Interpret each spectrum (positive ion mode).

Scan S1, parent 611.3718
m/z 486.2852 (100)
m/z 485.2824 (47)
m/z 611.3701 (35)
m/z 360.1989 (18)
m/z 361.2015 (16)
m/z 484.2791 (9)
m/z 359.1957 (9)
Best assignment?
Tentative composition C35H56KO6+. Another ion of the same compound would help confirm this. Some main peaks are unassigned, so the spectrum may be mixed. Eluted at 7.2 min.

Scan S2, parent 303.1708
m/z 303.1700 (100) C17H23N2O3+ (precursor)
m/z 243.1488 (39) C15H19N2O+ loss of C2H4O2
m/z 244.1524 (8)
m/z 166.0860 (7) C9H12NO2+
m/z 285.1596 (5)
m/z 106.0859 (2) C4H12NO2+
m/z 286.2379 (1)
m/z 230.1409 (1)
m/z 258.2331 (1)
m/z 148.0755 (1)
m/z 267.1484 (1)
m/z 257.1665 (1)
m/z 286.1374 (1)
m/z 88.0752 (1)
m/z 180.1014 (1)
What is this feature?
Tentatively CCC1=C(C)C(=O)NC1=Cc1[nH]c(C)c(CCC(=O)O)c1C or a related isomer (C17H22N2O3, [M+H]+). Eluted at 6.9 min.
Structure candidates for C17H22N2O3 [M+H]+, most likely first: CCC1=C(C)C(=O)NC1=Cc1[nH]c(C)c(CCC(=O)O)c1C: 29% | CCC1=C(CC)C(=Cc2[nH]cc(CCC(=O)O)c2C)NC1=O: 5% | CCC1=C(C)C(=O)NC1=Cc1cc(C)c(CCCC(=O)O)[nH]1: 4% | something else: 62%

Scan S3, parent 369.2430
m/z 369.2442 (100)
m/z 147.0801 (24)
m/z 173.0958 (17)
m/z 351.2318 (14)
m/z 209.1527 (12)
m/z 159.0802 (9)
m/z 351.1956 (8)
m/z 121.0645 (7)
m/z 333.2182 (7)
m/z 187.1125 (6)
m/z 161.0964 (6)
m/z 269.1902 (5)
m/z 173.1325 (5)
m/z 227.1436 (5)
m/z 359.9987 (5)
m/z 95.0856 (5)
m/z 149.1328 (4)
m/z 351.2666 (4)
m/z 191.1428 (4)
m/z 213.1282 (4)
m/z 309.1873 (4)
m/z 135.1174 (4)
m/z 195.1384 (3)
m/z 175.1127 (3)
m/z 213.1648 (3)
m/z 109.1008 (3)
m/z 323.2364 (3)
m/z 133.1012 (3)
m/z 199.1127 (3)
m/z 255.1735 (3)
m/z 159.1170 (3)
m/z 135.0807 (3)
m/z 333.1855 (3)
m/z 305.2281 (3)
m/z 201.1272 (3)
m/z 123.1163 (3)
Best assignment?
Neutral losses: CH2O2 to 323.2364. By mass alone: 133.1012 C10H13+, 123.1163 C9H15+, 121.0645 C8H9O+, 109.1008 C8H13+, 95.0856 C7H11+. Eluted at 7.8 min.

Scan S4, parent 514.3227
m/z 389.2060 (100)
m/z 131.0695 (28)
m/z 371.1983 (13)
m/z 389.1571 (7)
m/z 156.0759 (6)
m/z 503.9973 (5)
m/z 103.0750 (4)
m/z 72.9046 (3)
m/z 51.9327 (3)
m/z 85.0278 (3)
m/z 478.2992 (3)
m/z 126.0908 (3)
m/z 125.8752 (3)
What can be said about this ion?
Ion formula C23H48NO11+; adduct and structure open. A better scan would help confirm this. Eluted at 6.8 min.

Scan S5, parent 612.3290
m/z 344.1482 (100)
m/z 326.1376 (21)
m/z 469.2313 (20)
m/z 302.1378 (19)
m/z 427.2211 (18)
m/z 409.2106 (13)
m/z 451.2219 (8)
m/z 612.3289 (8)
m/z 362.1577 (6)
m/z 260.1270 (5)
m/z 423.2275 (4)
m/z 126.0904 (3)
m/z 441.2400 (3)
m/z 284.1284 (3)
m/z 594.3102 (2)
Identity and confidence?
Candidate ion formulas, none certain: C33H46N3O8+ (score 0.22, explains 90%). Eluted at 7.0 min.

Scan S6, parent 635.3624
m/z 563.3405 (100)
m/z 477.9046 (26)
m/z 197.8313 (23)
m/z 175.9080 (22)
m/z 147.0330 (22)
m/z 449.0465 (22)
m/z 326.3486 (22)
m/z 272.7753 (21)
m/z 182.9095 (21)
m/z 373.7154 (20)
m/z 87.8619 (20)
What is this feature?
Tentative composition C29H56NaO13+. Another ion of the same compound would help confirm this. Eluted at 7.9 min.

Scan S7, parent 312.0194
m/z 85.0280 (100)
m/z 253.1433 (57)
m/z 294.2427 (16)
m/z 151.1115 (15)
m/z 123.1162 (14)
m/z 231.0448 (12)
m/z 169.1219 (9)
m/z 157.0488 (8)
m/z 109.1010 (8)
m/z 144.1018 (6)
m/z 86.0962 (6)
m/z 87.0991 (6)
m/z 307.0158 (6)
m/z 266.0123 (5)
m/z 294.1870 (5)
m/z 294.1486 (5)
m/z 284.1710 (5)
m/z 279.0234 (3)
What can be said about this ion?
Ion formula C14H12Cl2NO3+; adduct and structure open. A better scan would help confirm this. Eluted at 7.2 min.

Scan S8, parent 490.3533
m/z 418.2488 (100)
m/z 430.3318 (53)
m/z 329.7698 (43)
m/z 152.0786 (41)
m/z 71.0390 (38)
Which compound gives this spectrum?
Ion formula C29H48NO5+; adduct and structure open. A better scan would help confirm this. Eluted at 7.6 min.

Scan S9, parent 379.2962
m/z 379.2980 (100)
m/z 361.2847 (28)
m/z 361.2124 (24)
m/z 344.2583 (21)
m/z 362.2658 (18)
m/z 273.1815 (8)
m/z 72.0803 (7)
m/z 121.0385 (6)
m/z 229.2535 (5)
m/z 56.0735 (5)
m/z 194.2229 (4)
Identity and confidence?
Neutral losses: H2O to 361.2847, H2O + NH3 to 344.2583. By mass alone: 72.0803 C4H10N+. Eluted at 7.9 min.

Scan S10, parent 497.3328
m/z 131.0699 (100) C6H11O3+
m/z 59.0488 (35) C3H7O+
m/z 417.2477 (13) C21H37O8+ loss of C3H12O2
m/z 103.0744 (12) C5H11O2+
m/z 156.0757 (11)
m/z 117.0899 (9) C6H13O2+
m/z 425.3238 (6)
m/z 356.9166 (4)
m/z 479.9940 (4)
m/z 88.8725 (4)
m/z 199.0557 (4)
m/z 84.0798 (4)
m/z 281.8259 (4)
m/z 118.0516 (4)
m/z 207.0504 (4)
m/z 112.8821 (3)
m/z 96.0894 (3)
m/z 113.9355 (3)
What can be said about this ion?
[M+H]+ of C24H48O10; best candidate, uncertain: CCCCCCCOCCOCCOCCOCCOCCOCCOCCOCCC(=O)O. Another ion of the same compound would help confirm this. Eluted at 7.2 min.

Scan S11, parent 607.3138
m/z 166.0858 (100) C9H12NO2+
m/z 358.1869 (38) C20H26N2O4+•
m/z 535.3077 (25)
m/z 291.1700 (23) C16H23N2O3+
m/z 482.2704 (21) C23H38N4O7+•
m/z 273.1588 (20) C16H21N2O2+
m/z 359.1803 (19) C16H27N2O7+
m/z 148.0751 (15) C9H10NO+
m/z 357.1794 (13) C20H25N2O4+
m/z 483.2659 (6)
m/z 307.1290 (5)
m/z 301.1530 (5) C17H21N2O3+
m/z 360.1860 (4)
m/z 464.2156 (3)
m/z 180.1005 (3)
m/z 463.2791 (2)
m/z 168.1012 (2)
m/z 303.1702 (2)
Annotation?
Tentative composition C33H43N4O7+. Class: Tetrapyrroles and derivatives. A better scan would help confirm this. Eluted at 6.7 min.

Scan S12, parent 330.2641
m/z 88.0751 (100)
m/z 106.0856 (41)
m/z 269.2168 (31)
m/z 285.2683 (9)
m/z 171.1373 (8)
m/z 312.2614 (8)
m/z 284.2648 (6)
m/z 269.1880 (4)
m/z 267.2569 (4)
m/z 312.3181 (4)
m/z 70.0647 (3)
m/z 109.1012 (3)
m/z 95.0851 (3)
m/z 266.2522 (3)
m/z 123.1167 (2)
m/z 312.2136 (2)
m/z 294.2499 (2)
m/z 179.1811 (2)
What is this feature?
By mass alone: 171.1373 C10H19O2+, 106.0856 C4H12NO2+, 88.0751 C4H10NO+. Eluted at 7.7 min.

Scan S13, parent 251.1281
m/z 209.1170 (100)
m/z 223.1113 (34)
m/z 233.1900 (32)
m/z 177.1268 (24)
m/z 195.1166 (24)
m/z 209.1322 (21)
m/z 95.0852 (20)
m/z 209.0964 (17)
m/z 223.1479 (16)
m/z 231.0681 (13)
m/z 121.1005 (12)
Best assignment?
Tentative composition C14H19O4+. Eluted at 8.1 min.

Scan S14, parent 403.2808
m/z 270.2422 (100) C16H32NO2+
m/z 270.2056 (5) C15H28NO3+
Which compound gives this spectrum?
Tentatively CCCCCCCCCCCC(=O)N(CCO)CCN(CC(=O)O)CC(=O)O or a related isomer (C20H38N2O6, [M+H]+). Eluted at 7.2 min.
Structure candidates for C20H38N2O6 [M+H]+, most likely first: CCCCCCCCCCCC(=O)N(CCO)CCN(CC(=O)O)CC(=O)O: 65% | something else: 35%

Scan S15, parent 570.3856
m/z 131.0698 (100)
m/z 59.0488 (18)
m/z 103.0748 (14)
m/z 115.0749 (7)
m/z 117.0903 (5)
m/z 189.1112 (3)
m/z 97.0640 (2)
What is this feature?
Candidate ion formulas, none certain: C27H56NO11+ (score 0.55, explains 68%). The first would be C27H52O11 as [M+NH4]+. If C27H56NO11+: fragment formulas: 131.0698 C6H11O3+, 117.0903 C6H13O2+, 115.0749 C6H11O2+, 103.0748 C5H11O2+, 59.0488 C3H7O+. Eluted at 8.0 min.

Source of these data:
Source given for the study: environmental samples
Instrument: LTQ Orbitrap Elite
Study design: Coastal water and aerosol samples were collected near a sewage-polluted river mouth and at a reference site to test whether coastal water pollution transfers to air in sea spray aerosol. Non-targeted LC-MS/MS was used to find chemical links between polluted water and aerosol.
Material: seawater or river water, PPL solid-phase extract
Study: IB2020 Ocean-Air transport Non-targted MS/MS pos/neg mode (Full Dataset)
